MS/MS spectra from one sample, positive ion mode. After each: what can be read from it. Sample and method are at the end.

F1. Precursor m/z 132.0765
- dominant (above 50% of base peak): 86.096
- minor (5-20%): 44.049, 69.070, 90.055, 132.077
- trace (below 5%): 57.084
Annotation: Tentative composition C4H10N3O2+. Much of the strong signal is not assigned to this ion. The spectrum may be mixed. It comes off at 13.4 min. Energy setting: 50.

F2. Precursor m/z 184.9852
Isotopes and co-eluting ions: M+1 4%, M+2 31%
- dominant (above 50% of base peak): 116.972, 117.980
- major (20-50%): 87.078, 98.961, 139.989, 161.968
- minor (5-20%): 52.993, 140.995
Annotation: Reads as inorganic or metal-containing ion. It comes off at 13.4 min. Energy setting: 50.

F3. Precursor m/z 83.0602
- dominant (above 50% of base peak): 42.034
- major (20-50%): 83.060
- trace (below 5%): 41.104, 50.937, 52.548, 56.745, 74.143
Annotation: Ion formula C4H7N2+; adduct and structure open. This scan alone may not settle the call. It comes off at 13.4 min. Energy setting: 50.
Fragment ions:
- m/z 83.060 C4H7N2+ precursor
- m/z 42.034 C2H4N+ (C2H3N lost)

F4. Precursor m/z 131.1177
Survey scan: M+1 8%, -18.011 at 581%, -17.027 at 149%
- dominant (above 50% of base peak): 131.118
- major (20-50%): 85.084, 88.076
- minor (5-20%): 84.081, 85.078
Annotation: Likely formula C6H14N2O ([M+H]+, ion C6H15N2O+). It comes off at 13.4 min. Energy setting: 50.
Fragment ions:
- m/z 131.118 C6H15N2O+ precursor
- m/z 88.076 C4H10NO+ (C2H5N lost)
- m/z 84.081 C5H10N+ (CH5NO lost)

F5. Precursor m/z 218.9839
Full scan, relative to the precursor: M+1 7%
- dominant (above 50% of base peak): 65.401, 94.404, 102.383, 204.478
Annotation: Reads as inorganic or metal-containing ion. This scan alone may not settle the call. It comes off at 13.4 min. Energy setting: 50.

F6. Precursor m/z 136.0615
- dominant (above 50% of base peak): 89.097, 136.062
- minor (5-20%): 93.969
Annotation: Ion formula C5H6N5+; adduct and structure open. This scan alone may not settle the call. Much of the strong signal is not assigned to this ion. The spectrum may be mixed. It comes off at 13.4 min. Energy setting: 50.

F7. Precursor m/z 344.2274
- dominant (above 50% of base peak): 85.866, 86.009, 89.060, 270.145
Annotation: Likely heptaethylene glycol, OCCOCCOCCOCCOCCOCCOCCO (C14H30O8, [M+NH4]+). Much of the strong signal is not assigned to this ion. It comes off at 13.4 min. Energy setting: 50.

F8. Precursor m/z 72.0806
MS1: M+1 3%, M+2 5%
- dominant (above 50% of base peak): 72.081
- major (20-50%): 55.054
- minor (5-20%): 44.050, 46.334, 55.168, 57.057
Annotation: Likely formula C4H9N ([M+H]+, ion C4H10N+). It comes off at 13.4 min. Energy setting: 50.
Chance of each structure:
- Pyrrolidine, C1CCNC1 as [M+H]+ 0.21
- 1-amino-2-methylpropan-2-ol, CC(C)(O)CN as [M+H-H2O]+ 0.05
- none of these 0.74
Fragment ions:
- m/z 72.081 C4H10N+ precursor
- m/z 55.054 C4H7+ (NH3 lost)
- m/z 44.050 C2H6N+ (C2H4 lost)

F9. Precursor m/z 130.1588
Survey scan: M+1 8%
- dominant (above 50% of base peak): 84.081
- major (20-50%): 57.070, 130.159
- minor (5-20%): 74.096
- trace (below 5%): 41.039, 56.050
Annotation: Tentative composition C8H20N+. It comes off at 13.4 min. Energy setting: 50.

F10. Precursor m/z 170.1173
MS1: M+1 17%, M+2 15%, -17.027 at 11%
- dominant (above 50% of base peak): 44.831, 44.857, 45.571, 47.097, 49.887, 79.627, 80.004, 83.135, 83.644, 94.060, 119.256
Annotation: Tentative composition C9H16NO2+. This scan alone may not settle the call. Much of the strong signal is not assigned to this ion. It comes off at 13.4 min. Energy setting: 50.

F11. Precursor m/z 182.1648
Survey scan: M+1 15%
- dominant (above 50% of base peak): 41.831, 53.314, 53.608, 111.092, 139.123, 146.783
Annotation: Ion formula C10H20N3+; adduct and structure open. This scan alone may not settle the call. It comes off at 13.4 min. Energy setting: 50.

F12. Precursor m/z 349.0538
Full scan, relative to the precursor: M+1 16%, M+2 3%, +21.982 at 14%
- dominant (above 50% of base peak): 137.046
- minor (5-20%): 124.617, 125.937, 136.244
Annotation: [M+H]+ of C10H13N4O8P; a weak lead is Inosine-5'-monophosphate, O=c1nc[nH]c2c1ncn2C1OC(COP(=O)(O)O)C(O)C1O or something close to it. This scan alone may not settle the call. It comes off at 13.4 min. Energy setting: 50.
Chance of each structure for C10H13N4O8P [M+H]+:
- Inosine-5'-monophosphate, O=c1nc[nH]c2c1ncn2C1OC(COP(=O)(O)O)C(O)C1O 0.44
- Inosine 2'-phosphate, O=c1nc[nH]c2c1ncn2C1OC(CO)C(O)C1OP(=O)(O)O 0.05
- O=P(O)(O)OCC1OC(n2cnc3nc(O)ncc32)C(O)C1O 0.04
- none of these 0.47
Fragment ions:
- m/z 137.046 C5H5N4O+

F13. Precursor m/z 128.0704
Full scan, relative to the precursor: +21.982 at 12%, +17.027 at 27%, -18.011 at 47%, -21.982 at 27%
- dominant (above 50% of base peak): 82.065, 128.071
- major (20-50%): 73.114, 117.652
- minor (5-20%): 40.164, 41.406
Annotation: Ion formula C6H10NO2+; adduct and structure open. This scan alone may not settle the call. It comes off at 13.4 min. Energy setting: 50.

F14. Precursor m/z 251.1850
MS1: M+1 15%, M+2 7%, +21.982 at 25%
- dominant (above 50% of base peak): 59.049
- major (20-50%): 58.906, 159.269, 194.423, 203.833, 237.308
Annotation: Tentative composition C12H27O5+. Much of the strong signal is not assigned to this ion. It comes off at 13.4 min. Energy setting: 50.

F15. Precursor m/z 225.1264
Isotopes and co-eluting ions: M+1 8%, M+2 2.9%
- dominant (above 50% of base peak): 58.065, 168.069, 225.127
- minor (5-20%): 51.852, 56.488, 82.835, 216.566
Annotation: Ion formula C8H21N2O3S+; adduct and structure open. It comes off at 13.4 min. Energy setting: 50.
Chance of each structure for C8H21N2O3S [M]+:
- 3-aminopropyl-dimethyl-(3-sulfopropyl)azanium, C[N+](C)(CCCN)CCCS(=O)(=O)O 0.30
- none of these 0.70
Fragment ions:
- m/z 225.127 C8H21N2O3S+ precursor
- m/z 168.069 C5H14NO3S+ (C3H7N lost)
- m/z 58.065 C3H8N+

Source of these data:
Species: Homo sapiens (uninfected)
MS platform: Thermo Orbitrap Exploris 240
Sample: health: uninfected; treatment: vehicle (DMSO); time: 12 h; material: red blood cells; chromatography: HILIC; Atlantis Premier BEH Z-HILIC (100 x 2.1mm, 1.7um)
Dataset: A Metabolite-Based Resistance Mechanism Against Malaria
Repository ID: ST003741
